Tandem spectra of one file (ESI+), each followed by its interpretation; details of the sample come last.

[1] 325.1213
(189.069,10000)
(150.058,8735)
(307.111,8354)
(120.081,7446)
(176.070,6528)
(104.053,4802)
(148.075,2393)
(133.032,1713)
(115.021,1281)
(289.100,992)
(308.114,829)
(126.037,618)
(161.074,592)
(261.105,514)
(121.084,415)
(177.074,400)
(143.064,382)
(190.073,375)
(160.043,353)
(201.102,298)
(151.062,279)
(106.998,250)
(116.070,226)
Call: C15H21N2O4S+; most likely C15H20N2O4S as [M+H]+. No structure assigned. Confidence 0.81. Retention time: 222 s.
Fragment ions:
  m/z 307.111 C15H19N2O3S+ (H2O lost)
  m/z 289.100 C15H17N2O2S+ (2 H2O lost)
  m/z 261.105 C14H17N2OS+ (CH2O2 + H2O lost)
  m/z 189.069 C7H13N2O2S+
  m/z 176.070 C10H10NO2+
  m/z 161.074 C6H13N2OS+
  m/z 150.058 C5H12NO2S+
  m/z 148.075 C9H10NO+
  m/z 133.032 C5H9O2S+
  m/z 126.037 C6H8NS+
  m/z 120.081 C8H10N+
  m/z 115.021 C5H7OS+
  m/z 104.053 C4H10NS+
Structure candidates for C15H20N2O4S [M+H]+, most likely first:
  CSCCC(NC(=O)CNC(=O)Cc1ccccc1)C(=O)O (0.44)
  CC(C)(S)C(NC(=O)CNC(=O)Cc1ccccc1)C(=O)O (in silico) (0.07)
  none of these (0.49)

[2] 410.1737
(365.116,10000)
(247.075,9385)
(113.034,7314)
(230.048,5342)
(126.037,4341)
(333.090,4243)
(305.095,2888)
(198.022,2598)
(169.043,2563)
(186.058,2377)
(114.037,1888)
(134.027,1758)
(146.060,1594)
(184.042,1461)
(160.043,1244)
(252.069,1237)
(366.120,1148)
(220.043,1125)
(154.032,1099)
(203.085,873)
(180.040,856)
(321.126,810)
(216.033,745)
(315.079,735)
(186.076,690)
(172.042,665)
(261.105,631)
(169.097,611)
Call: Losses from the precursor: C2H7N to 365.116. Low-mass fragments fit 113.034 C4H5N2O2+. Formula candidates: C19H28N3O5S+ (97% of fragment height). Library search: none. Retention time: 231 s.

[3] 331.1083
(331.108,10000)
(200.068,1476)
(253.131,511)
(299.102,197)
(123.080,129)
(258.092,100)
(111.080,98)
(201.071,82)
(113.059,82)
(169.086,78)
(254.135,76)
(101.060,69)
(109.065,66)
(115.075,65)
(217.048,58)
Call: C15H20N2NaO3S+; most likely C15H20N2O3S as [M+Na]+. No structure assigned. Confidence 0.79. Retention time: 231 s.
Fragment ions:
  m/z 331.108 precursor
  m/z 258.092 C13H17NNaOS+ (C2H3NO2 lost)
  m/z 253.131 C14H18N2NaO+ (CH2O2S lost)
  m/z 200.068 C10H11NNaO2+
  m/z 169.086 C9H13O3+
  m/z 123.080 C8H11O+
  m/z 115.075 C6H11O2+
  m/z 113.059 C6H9O2+
  m/z 111.080 C7H11O+
  m/z 109.065 C7H9O+
  m/z 101.060 C5H9O2+
Structure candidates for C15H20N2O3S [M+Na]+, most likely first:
  benzylpenilloic acid, CC1(C)SC(CNC(=O)Cc2ccccc2)NC1C(=O)O (0.34)
  none of these (0.66)

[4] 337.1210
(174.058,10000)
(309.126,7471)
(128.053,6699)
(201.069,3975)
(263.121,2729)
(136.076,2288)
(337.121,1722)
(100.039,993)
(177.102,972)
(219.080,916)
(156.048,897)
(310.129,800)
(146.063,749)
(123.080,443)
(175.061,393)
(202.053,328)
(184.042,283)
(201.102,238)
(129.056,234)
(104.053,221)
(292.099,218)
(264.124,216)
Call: C16H21N2O4S+; most likely C16H20N2O4S as [M+H]+. No structure assigned. Confidence 0.82. Retention time: 233 s.
Fragment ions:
  m/z 337.121 precursor
  m/z 309.126 C15H21N2O3S+ (CO lost)
  m/z 263.121 C14H19N2OS+ (C2H2O3 lost)
  m/z 219.080 C8H15N2O3S+
  m/z 201.069 C8H13N2O2S+
  m/z 177.102 C10H13N2O+
  m/z 174.058 C7H12NO2S+
  m/z 156.048 C7H10NOS+
  m/z 146.063 C6H12NOS+
  m/z 136.076 C8H10NO+
  m/z 128.053 C6H10NS+
  m/z 123.080 C8H11O+
  m/z 100.039 C4H6NO2+

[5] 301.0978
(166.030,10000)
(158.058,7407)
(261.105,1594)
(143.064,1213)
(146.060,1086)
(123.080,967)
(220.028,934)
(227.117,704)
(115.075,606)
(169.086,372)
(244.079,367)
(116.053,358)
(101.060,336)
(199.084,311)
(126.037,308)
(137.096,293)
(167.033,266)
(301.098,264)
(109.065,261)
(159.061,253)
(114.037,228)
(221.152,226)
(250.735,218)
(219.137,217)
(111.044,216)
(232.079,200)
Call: Low-mass fragments fit 123.080 C8H11O+. Formula: undetermined. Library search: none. Retention time: 238 s.

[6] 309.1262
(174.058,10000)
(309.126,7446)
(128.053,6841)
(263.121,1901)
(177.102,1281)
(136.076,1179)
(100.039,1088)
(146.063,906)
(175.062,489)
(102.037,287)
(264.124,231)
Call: Likely benzylpenilloic acid, CC1(C)SC(CNC(=O)Cc2ccccc2)NC1C(=O)O (C15H20N2O3S, [M+H]+). Confidence 0.70. Retention time: 267 s.
Fragment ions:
  m/z 309.126 precursor
  m/z 263.121 C14H19N2OS+ (CH2O2 lost)
  m/z 177.102 C10H13N2O+
  m/z 174.058 C7H12NO2S+
  m/z 146.063 C6H12NOS+
  m/z 136.076 C8H10NO+
  m/z 128.053 C6H10NS+
  m/z 100.039 C4H6NO2+
Structure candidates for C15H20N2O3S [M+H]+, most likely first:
  benzylpenilloic acid, CC1(C)SC(CNC(=O)Cc2ccccc2)NC1C(=O)O (0.70)
  none of these (0.30)

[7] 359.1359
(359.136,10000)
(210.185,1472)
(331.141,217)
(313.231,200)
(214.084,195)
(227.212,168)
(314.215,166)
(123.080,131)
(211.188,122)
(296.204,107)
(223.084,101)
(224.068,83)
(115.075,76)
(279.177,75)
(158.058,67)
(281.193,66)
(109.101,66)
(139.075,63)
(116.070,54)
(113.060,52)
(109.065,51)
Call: Ion formula C20H20N2NaO3+; adduct and structure open. This ion alone may not settle the call. Retention time: 279 s.

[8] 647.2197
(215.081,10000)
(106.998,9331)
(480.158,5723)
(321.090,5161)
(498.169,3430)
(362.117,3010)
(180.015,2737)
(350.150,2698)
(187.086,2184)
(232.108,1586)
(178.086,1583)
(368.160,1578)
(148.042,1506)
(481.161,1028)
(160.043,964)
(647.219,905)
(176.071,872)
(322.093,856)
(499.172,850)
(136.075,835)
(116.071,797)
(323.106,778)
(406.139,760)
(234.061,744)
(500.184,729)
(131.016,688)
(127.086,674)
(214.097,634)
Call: Low-mass fragments fit 136.075 C8H10NO+, 127.086 C6H11N2O+, 116.071 C5H10NO2+. Formula candidates: C30H39N4O8S2+ (100% of fragment height). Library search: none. Retention time: 284 s.

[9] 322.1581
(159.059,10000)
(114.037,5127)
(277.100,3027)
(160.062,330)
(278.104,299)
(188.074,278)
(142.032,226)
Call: Losses from the precursor: C2H7N to 277.100. Formula candidates: C16H24N3O2S+ (86% of fragment height). If right, neutral C16H23N3O2S, [M+H]+. Under C16H24N3O2S+: assigned ions: 277.100 C14H17N2O2S+, 159.059 C6H11N2OS+, 114.037 C5H8NS+. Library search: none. Retention time: 288 s.

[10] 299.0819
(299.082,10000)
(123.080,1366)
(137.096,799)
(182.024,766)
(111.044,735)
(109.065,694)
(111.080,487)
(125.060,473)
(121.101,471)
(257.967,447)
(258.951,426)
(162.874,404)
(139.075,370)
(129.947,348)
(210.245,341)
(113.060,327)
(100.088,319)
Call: Low-mass fragments fit 109.065 C7H9O+. Formula candidates: C14H16N2NaO2S+ (73% of fragment height). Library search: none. Retention time: 288 s.

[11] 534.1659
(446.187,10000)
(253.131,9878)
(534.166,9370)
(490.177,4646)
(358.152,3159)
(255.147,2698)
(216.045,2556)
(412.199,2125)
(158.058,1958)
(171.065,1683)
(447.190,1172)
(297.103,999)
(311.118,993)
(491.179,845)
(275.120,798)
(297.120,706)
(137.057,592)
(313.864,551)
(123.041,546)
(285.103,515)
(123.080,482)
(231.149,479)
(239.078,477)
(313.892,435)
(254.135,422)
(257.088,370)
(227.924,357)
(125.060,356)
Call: C26H29N3NaO6S+; most likely C26H29N3O6S as [M+Na]+. No structure assigned. This ion alone may not settle the call. Confidence 0.72. Retention time: 302 s.
Fragment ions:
  m/z 534.166 precursor
  m/z 490.177 C25H29N3NaO4S+ (CO2 lost)
  m/z 446.187 C24H29N3NaO2S+ (C2O4 lost)
  m/z 412.199 C24H27N3NaO2+
  m/z 358.152 C20H21N3NaO2+
  m/z 297.120 C15H18N2NaO3+
  m/z 255.147 C14H20N2NaO+
  m/z 253.131 C14H18N2NaO+
  m/z 239.078 C12H12N2NaO2+
  m/z 231.149 C14H19N2O+
  m/z 171.065 C8H11O4+
  m/z 158.058 C8H9NNaO+
  m/z 137.057 C6H10NaO2+
  m/z 123.080 C8H11O+
  m/z 123.041 C5H8NaO2+

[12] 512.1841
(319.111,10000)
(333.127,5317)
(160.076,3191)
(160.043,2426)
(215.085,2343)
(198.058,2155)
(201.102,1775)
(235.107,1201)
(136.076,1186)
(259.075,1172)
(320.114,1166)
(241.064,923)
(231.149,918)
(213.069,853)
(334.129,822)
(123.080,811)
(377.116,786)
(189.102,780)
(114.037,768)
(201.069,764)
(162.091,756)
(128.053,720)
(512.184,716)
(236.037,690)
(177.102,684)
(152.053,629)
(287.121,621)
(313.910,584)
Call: C26H30N3O6S+; most likely C26H29N3O6S as [M+H]+. No structure assigned. Confidence 0.77. Retention time: 307 s.
Fragment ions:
  m/z 512.184 precursor
  m/z 377.116 C18H21N2O5S+
  m/z 287.121 C16H19N2OS+
  m/z 236.037 C11H10NO3S+
  m/z 235.107 C12H15N2O3+
  m/z 231.149 C14H19N2O+
  m/z 213.069 C9H13N2O2S+
  m/z 201.102 C12H13N2O+
  m/z 201.069 C8H13N2O2S+
  m/z 198.058 C9H12NO2S+
  m/z 189.102 C11H13N2O+
  m/z 177.102 C10H13N2O+
  m/z 162.091 C10H12NO+
  m/z 160.076 C10H10NO+
  m/z 160.043 C6H10NO2S+
  m/z 152.053 C8H10NS+
  m/z 136.076 C8H10NO+
  m/z 128.053 C6H10NS+
  m/z 123.080 C8H11O+
  m/z 114.037 C5H8NS+

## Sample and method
Organism: Mus musculus
MS platform: Q Exactive
Sample: extract: methanol-water (1:1), C18 fractions; method: Q Exactive, C18 reverse phase, ESI positive, data-dependent MS/MS; material: primary neuronal culture
Study: Mice neuronal culture C18-collected fractions
